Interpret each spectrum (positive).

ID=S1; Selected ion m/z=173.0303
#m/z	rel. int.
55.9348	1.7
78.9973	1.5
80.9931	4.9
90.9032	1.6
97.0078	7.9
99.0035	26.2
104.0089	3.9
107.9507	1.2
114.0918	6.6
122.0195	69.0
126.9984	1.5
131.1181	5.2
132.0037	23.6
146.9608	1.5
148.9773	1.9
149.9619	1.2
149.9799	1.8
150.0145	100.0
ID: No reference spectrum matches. No confident formula. Elutes at 4.7 min.

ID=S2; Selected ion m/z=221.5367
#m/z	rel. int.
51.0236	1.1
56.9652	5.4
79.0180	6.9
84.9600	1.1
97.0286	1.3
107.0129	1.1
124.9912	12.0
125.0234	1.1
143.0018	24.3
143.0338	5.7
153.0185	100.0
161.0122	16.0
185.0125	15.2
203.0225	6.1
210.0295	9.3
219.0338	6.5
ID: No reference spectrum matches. No confident formula. Elutes at 4.8 min.

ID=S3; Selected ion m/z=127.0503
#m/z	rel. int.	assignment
82.0289	2.6	C4H4NO+ (loss of CH3NO)
84.0444	12.3	C4H6NO+ (loss of HNCO)
84.9600	3.7
85.9631	2.3
109.0401	9.5	C5H5N2O+ (loss of H2O)
110.0239	37.1	C5H4NO2+ (loss of NH3)
127.0504	100.0	C5H7N2O2+ precursor
ID: Likely Thymine, Cc1cnc(O)nc1O or a close isomer (C5H6N2O2, [M+H]+). Elutes at 4.9 min.
Chance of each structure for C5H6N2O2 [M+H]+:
  Thymine, Cc1cnc(O)nc1O 42%
  none of these 58%

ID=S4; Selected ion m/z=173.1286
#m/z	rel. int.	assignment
72.0447	7.6	C3H6NO+
80.9930	2.8
86.0602	100.0	C4H8NO+ (loss of C4H9NO)
97.0080	2.3
99.0034	14.4
100.1124	1.3
104.0087	2.6
113.1075	9.8	C6H13N2+ (loss of C2H4O2)
114.0916	48.1	C6H12NO+ (loss of C2H5NO)
122.0195	33.1
128.0707	12.3	C6H10NO2+ (loss of C2H7N)
128.1436	1.1
132.0037	10.9
150.0145	49.5
173.1288	8.9	C8H17N2O2+ precursor
ID: Tentatively 4-acetamido-N,N-dimethylbutanamide, CC(=O)NCCCC(=O)N(C)C (C8H16N2O2, [M+H]+). Elutes at 5.0 min.
Chance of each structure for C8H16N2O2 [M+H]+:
  4-acetamido-N,N-dimethylbutanamide, CC(=O)NCCCC(=O)N(C)C 50%
  CCNC(=O)CCCNC(C)=O (in silico) 8%
  none of these 42%

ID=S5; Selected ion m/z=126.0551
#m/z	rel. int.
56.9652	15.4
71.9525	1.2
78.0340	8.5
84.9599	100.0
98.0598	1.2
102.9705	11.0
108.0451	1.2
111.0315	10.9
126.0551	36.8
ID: Likely formula C6H7NO2 ([M+H]+, ion C6H8NO2+). Some main peaks are unassigned, so the spectrum may be mixed. Elutes at 5.0 min.

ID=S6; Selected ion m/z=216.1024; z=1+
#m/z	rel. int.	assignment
53.0462	4.8
72.1008	4.8
81.0336	9.8	C5H5O+
88.1067	6.7
93.0698	7.1	C7H9+
96.0445	10.5	C5H6NO+
121.0650	100.0	C8H9O+ (loss of C5H5NO)
157.0256	7.9
195.1569	6.6
216.1021	48.7	C13H14NO2+ precursor
ID: Likely formula C13H13NO2 ([M+H]+, ion C13H14NO2+). Elutes at 5.3 min.

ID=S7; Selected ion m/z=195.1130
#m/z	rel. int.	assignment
56.0500	1.0
58.0656	0.6
69.0451	5.5	C3H5N2+
70.0654	53.8	C4H8N+
83.0606	5.2	C4H7N2+
98.0603	29.1	C5H8NO+ (loss of C5H7NO)
110.0716	12.2
123.0432	1.6
135.0446	1.2
136.0476	3.3
137.1352	0.9
138.0665	55.7
151.0970	1.0
167.9302	0.7
195.1132	100.0	C10H15N2O2+ precursor
ID: The ion is C10H15N2O2+. Class: Carboxylic acids and derivatives. Elutes at 5.6 min.

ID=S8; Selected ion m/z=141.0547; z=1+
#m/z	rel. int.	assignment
55.0185	0.5
58.9611	1.3
71.0129	2.6	C3H3O2+ (loss of C4H6O)
72.0809	0.6
82.0139	1.6
98.0364	0.5
100.0246	10.6
118.0351	4.3
126.0314	51.0	C6H6O3+•
141.0549	100.0	C7H9O3+ precursor
ID: Tentatively Ethyl maltol, CCc1occc(=O)c1O (C7H8O3, [M+H]+). Elutes at 6.4 min.
Chance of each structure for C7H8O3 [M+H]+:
  Ethyl maltol, CCc1occc(=O)c1O 68%
  3-Methoxy-2-methyl-4H-pyran-4-one, COc1c(C)occc1=O 12%
  3-ethyl-5-hydroxypyran-4-one, CCc1cocc(O)c1=O 4%
  none of these 16%

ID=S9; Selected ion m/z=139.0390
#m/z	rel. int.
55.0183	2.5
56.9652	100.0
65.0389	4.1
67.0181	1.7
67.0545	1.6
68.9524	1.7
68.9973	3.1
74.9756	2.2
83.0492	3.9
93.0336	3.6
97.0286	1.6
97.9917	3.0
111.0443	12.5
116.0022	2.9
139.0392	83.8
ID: Likely formula C7H6O3 ([M+H]+, ion C7H7O3+). Some main peaks are unassigned, so the spectrum may be mixed. Elutes at 6.6 min.

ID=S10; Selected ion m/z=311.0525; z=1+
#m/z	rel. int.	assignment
62.9120	5.7
69.9563	6.8
173.0213	25.7	C8H6NaO3+
311.0531	100.0	C15H12NaO6+ precursor
ID: Likely formula C15H12O6 ([M+Na]+, ion C15H12NaO6+). This ion alone may not settle the call. Elutes at 6.6 min.

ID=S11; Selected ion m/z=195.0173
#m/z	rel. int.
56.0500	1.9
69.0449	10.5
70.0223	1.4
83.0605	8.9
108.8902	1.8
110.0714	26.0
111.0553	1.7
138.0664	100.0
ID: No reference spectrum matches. No confident formula. Fragments with one fitting formula: 83.0605 C4H7N2+, 69.0449 C3H5N2+. Elutes at 6.9 min.

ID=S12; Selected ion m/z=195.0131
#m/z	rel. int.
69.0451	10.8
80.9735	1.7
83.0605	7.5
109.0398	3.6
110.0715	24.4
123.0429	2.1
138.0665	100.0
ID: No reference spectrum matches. No confident formula. Elutes at 7.0 min.

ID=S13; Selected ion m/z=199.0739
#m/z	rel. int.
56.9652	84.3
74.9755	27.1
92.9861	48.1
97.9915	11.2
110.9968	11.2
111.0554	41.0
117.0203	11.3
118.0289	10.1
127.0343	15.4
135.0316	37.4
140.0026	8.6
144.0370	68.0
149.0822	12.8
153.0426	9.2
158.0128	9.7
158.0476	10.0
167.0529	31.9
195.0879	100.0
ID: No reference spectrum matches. No confident formula. Fragments with one fitting formula: 149.0822 C7H9N4+. Elutes at 7.0 min.

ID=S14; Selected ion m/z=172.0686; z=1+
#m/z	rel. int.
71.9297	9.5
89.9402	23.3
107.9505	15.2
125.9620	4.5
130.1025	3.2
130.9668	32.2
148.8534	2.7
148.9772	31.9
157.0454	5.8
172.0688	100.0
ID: Tentative composition C8H11O4+. What was isolated is the M+1 isotope of that ion. Elutes at 7.3 min.

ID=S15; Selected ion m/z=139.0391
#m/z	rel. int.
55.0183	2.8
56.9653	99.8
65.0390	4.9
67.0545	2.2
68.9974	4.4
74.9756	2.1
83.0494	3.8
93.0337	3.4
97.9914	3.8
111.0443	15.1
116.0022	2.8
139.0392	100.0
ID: Likely formula C7H6O3 ([M+H]+, ion C7H7O3+). Elutes at 7.9 min.

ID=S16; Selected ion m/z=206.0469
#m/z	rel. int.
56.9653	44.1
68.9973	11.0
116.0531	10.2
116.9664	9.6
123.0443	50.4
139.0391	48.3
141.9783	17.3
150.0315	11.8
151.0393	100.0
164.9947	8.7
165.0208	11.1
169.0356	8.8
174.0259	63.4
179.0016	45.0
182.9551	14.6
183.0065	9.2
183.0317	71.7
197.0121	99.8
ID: Probably not a sample metabolite as such: calcium adduct ion, CaC7H13NO2Na+. Elutes at 8.0 min.

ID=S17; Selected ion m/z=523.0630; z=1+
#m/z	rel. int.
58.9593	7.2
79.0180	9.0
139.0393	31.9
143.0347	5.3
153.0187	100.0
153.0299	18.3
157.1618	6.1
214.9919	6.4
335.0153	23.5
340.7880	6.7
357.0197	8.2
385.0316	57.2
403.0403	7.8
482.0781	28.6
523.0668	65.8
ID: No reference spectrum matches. No confident formula. Fragments with one fitting formula: 153.0299 C6H5N2O3+, 139.0393 C7H7O3+, 79.0180 C5H3O+. Elutes at 8.0 min.

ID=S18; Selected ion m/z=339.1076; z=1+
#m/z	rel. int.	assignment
91.0544	12.8	C7H7+
119.0493	31.6	C8H7O+
147.0443	100.0	C9H7O2+
335.8333	1.7
ID: [M+H]+ of C16H18O8; a weak lead is 4-P-Coumaroylquinic acid, O=C(C=Cc1ccc(O)cc1)OC1C(O)CC(O)(C(=O)O)CC1O or something close to it. Elutes at 8.2 min.
Chance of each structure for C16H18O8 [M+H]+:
  O=C(C=Cc1ccc(O)cc1)OC1CC(O)(C(=O)O)CC(O)C1O 30%
  4-P-Coumaroylquinic acid, O=C(C=Cc1ccc(O)cc1)OC1C(O)CC(O)(C(=O)O)CC1O 12%
  none of these 58%

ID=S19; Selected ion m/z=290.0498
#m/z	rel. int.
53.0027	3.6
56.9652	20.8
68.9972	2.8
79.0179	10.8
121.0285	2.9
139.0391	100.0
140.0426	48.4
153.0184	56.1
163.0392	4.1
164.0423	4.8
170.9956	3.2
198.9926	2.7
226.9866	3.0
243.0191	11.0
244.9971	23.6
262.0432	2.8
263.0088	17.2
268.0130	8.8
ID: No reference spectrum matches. No confident formula. Fragments with one fitting formula: 139.0391 C7H7O3+, 79.0179 C5H3O+. Elutes at 8.7 min.

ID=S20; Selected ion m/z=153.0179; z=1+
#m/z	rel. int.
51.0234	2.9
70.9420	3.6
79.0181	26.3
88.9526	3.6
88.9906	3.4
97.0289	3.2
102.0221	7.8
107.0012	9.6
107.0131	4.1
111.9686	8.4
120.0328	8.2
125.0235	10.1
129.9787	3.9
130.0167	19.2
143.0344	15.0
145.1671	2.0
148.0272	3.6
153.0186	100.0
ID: [M+H-H2O]+ of C7H6O5: Gallic acid, O=C(O)c1cc(O)c(O)c(O)c1, or an isomer much like it. Elutes at 8.7 min.

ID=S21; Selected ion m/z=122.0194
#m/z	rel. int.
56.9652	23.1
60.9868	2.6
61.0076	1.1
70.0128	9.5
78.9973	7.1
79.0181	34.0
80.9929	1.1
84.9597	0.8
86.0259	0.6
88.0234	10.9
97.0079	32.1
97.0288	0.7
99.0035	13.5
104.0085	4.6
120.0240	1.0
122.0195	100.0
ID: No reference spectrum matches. No confident formula. Losses from the precursor: H2O to 104.0085. Elutes at 9.5 min.

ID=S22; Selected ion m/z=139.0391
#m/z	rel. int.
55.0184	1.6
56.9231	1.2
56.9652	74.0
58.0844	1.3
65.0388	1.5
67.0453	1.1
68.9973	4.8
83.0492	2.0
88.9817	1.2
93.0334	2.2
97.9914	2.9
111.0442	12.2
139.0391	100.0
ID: Tentative composition C7H7O3+. A better scan would help confirm this. Elutes at 10.3 min.

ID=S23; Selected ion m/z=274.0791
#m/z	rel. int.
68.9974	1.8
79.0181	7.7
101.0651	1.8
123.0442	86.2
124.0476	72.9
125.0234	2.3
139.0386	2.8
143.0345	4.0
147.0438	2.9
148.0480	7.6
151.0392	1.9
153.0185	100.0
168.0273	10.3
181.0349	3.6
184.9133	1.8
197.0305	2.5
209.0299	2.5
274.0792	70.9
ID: The ion is C15H13O5+. What was isolated is the M+1 isotope of that ion. Elutes at 12.6 min.

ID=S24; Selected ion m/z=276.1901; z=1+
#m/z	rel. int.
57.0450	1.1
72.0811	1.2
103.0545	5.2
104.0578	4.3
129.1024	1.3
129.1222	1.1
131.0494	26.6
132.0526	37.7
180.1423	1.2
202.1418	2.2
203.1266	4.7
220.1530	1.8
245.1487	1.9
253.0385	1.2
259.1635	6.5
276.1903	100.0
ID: Tentative composition C15H23N4O+. What was isolated is the M+1 isotope of that ion. Elutes at 12.6 min.

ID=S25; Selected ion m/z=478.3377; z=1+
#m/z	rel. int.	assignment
60.0447	18.9	C2H6NO+
67.0545	2.1	C5H7+
69.0702	2.3	C5H9+
79.0547	1.7	C6H7+
81.0698	3.2	C6H9+
81.0851	2.0
84.8642	1.9
98.0604	2.2	C5H8NO+
98.9908	1.9
112.0767	1.9	C6H10NO+
168.8227	2.0
306.2778	26.2
316.2858	36.2	C18H38NO3+
328.3715	2.3
478.3387	100.0	C24H48NO8+ precursor
ID: Tentative composition C24H48NO8+. Elutes at 16.3 min.

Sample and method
Source: Camellia sinensis
Mass spectrometer: Thermo Q-Exactive Focus
Study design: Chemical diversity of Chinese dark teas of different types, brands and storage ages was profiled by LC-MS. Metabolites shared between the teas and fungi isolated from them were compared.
Sample metadata: treatment: Liubao tea; time: 6 years storage; material: dark tea leaves; factory: Guangxi Wuzhou Maosheng Tea Industry Co. Ltd
Study: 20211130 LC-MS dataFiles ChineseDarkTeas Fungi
Keywords: Chinese dark teas, fungi
Accession: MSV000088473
